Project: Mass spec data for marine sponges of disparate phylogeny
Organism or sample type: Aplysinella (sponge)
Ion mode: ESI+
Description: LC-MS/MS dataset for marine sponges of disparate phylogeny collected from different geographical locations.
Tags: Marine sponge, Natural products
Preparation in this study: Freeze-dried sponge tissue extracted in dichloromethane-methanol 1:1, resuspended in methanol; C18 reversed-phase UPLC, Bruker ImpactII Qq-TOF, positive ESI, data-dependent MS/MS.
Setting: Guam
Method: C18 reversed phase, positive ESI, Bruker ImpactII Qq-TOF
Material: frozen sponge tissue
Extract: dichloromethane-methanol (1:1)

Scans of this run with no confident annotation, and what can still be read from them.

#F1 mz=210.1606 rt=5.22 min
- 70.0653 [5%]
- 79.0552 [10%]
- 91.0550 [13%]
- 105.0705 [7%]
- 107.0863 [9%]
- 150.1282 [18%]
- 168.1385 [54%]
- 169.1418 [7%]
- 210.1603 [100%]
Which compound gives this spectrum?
Ion C11H20N3O+, likely [M+H]+ of C11H19N3O; structure open.
Peak formulas, by exact mass: 70.0653 = C4H8N+; 79.0552 = C6H7+; 91.0550 = C7H7+; 105.0705 = C8H9+; 107.0863 = C8H11+; 150.1282 = C10H16N+; 168.1385 = C10H18NO+; 210.1603 = precursor

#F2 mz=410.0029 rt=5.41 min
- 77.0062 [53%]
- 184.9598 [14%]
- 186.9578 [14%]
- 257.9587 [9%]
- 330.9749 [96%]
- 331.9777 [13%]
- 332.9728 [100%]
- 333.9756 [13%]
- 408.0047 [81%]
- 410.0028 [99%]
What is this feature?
Likely inorganic or metal-containing ion.

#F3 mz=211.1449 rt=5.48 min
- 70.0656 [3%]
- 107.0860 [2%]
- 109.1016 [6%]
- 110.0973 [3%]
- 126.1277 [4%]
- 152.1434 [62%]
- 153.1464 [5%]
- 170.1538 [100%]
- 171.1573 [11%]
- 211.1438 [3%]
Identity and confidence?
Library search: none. No confident formula. Low-mass fragments fit 152.1434 C10H18N+, 109.1016 C8H13+.

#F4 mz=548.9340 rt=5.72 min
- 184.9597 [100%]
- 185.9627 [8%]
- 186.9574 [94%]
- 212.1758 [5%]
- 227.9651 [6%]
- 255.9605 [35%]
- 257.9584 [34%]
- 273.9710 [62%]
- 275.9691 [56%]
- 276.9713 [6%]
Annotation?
Likely inorganic or metal-containing ion.

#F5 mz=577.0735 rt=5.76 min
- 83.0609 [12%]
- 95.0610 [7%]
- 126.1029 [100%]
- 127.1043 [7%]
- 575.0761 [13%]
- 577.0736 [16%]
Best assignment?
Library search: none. No confident formula. Low-mass fragments fit 95.0610 C5H7N2+, 83.0609 C4H7N2+.

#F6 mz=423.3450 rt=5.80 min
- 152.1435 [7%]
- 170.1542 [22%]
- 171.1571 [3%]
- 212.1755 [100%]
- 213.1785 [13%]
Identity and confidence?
Tentative composition C22H43N6O2+. This ion alone may not settle the call.
Peak formulas, by exact mass: 152.1435 = C10H18N+; 170.1542 = C10H20NO+; 212.1755 = C11H22N3O+

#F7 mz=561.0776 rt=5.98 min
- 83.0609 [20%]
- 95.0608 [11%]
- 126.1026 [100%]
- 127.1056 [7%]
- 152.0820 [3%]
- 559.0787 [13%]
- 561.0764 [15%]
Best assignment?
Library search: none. No confident formula. Low-mass fragments fit 95.0608 C5H7N2+, 83.0609 C4H7N2+.

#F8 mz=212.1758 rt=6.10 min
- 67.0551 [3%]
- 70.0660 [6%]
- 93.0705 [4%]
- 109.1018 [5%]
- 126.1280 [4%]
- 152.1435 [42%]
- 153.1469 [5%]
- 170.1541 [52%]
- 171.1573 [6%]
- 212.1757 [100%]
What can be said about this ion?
Ion C11H22N3O+, likely [M+H]+ of C11H21N3O; structure open.
Possible structures for C11H21N3O [M+H]+ (probability): 0.41 6-epi-monanchorin, CCCCCC1OC2CCC1NC(=N)N2; 0.13 5-pentyl-9-oxa-2,4-diazabicyclo[4.2.1]non-2-en-3-amine, CCCCCC1N=C(N)NC2CCC1O2; 0.46 not listed
Peak formulas, by exact mass: 67.0551 = C5H7+; 70.0660 = C4H8N+; 93.0705 = C7H9+; 109.1018 = C8H13+; 126.1280 = C8H16N+; 152.1435 = C10H18N+; 170.1541 = C10H20NO+; 212.1757 = precursor

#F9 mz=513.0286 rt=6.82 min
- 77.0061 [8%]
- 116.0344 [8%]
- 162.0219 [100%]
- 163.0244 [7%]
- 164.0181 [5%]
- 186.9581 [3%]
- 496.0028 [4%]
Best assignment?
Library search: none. Candidate ion formulas, none certain: C15H17N2O16S+, score 0.14. Low-mass fragments fit 116.0344 C4H6NO3+.

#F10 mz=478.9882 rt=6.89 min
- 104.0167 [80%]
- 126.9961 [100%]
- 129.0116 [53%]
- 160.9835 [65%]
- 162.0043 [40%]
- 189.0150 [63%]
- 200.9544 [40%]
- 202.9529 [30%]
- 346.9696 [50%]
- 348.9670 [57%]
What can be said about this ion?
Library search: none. No confident formula.

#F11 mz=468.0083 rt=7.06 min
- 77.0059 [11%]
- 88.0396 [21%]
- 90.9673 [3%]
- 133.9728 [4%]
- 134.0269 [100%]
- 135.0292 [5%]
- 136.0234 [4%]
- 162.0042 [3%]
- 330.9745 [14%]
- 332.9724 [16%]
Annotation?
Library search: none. Candidate ion formulas, none certain: C18H14NO10S2+, score 0.14. Low-mass fragments fit 88.0396 C3H6NO2+.

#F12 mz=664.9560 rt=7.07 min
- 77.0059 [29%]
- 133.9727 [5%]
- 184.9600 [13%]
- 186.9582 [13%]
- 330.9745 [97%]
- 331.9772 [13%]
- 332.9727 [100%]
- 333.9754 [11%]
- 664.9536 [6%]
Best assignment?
Likely inorganic or metal-containing ion.

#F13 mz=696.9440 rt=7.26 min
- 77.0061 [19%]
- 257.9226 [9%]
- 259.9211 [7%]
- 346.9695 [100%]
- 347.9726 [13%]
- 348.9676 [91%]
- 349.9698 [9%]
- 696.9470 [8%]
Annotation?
Likely inorganic or metal-containing ion.

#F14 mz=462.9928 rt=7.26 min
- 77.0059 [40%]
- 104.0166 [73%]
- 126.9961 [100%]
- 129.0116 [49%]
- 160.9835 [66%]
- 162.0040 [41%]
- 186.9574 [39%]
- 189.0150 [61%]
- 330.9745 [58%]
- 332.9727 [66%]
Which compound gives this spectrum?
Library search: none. No confident formula.

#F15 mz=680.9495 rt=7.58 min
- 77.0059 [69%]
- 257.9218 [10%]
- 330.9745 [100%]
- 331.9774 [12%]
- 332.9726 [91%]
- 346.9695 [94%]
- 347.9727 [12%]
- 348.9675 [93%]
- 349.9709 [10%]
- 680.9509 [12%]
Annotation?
Likely inorganic or metal-containing ion.

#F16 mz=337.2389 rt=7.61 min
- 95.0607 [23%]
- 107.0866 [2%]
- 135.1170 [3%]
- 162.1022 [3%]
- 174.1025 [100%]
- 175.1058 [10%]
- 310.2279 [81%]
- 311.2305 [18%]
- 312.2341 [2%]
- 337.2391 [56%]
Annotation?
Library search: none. Candidate ion formulas, none certain: C21H29N4+, score 0.39. Neutral losses: HCN to 310.2279. Low-mass fragments fit 95.0607 C5H7N2+.

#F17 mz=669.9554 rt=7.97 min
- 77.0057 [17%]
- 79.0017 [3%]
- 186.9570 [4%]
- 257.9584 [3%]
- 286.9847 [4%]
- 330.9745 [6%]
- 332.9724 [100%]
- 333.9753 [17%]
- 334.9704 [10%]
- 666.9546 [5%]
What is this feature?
Likely inorganic or metal-containing ion.

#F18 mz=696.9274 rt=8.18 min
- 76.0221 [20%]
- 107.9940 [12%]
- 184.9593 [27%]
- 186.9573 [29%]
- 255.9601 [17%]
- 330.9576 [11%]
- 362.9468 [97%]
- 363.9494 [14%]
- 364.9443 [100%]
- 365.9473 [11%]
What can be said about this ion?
Likely inorganic or metal-containing ion.

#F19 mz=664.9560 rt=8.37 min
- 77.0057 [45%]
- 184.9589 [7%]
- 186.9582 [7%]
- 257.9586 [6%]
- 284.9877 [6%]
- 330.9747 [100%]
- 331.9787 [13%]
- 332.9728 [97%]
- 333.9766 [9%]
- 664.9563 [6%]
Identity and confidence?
Likely inorganic or metal-containing ion.

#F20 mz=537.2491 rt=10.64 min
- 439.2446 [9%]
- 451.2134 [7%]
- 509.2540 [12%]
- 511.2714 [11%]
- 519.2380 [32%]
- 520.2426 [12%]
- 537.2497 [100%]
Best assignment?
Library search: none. Candidate ion formulas, none certain: C31H37O8+, score 0.65. Under C31H37O8+: assigned ions: 519.2380 C31H35O7+, 509.2540 C30H37O7+, 451.2134 C27H31O6+, 439.2446 C27H35O5+. Neutral losses: H2O to 519.2380, CO to 509.2540.

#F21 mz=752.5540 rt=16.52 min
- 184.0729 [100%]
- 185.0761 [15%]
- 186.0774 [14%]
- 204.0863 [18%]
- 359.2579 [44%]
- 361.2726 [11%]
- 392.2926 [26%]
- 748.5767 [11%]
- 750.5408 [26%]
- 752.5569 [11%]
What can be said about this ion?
Tentative composition C43H79NO7P+. Likely class: Glycerophospholipids.
Peak formulas, by exact mass: 184.0729 = C5H15NO4P+; 359.2579 = C23H35O3+; 361.2726 = C23H37O3+; 752.5569 = precursor

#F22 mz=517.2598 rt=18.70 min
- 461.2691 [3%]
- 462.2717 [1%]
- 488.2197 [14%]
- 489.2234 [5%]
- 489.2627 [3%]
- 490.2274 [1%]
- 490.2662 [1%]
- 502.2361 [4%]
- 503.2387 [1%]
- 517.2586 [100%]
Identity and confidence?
Tentative composition C33H33N4O2+. Likely class: Tetrapyrroles and derivatives.
Possible structures for C33H32N4O2 [M+H]+ (probability): 0.44 C=Cc1c(C)c2cc3nc4c5c6[nH]c(cc7nc(cc1[nH]2)C(C)=C7CC)c(C)c6C(=O)C5=C(O)CCC4C3C; 0.56 not listed
Peak formulas, by exact mass: 461.2691 = C31H33N4+; 489.2627 = C32H33N4O+; 517.2586 = precursor

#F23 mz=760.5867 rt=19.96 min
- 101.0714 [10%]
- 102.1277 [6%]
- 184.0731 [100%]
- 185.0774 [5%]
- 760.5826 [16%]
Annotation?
Ion C42H83NO8P+, likely [M+H]+ of C42H82NO8P; structure open.
Peak formulas, by exact mass: 102.1277 = C6H16N+; 184.0731 = C5H15NO4P+; 760.5826 = precursor
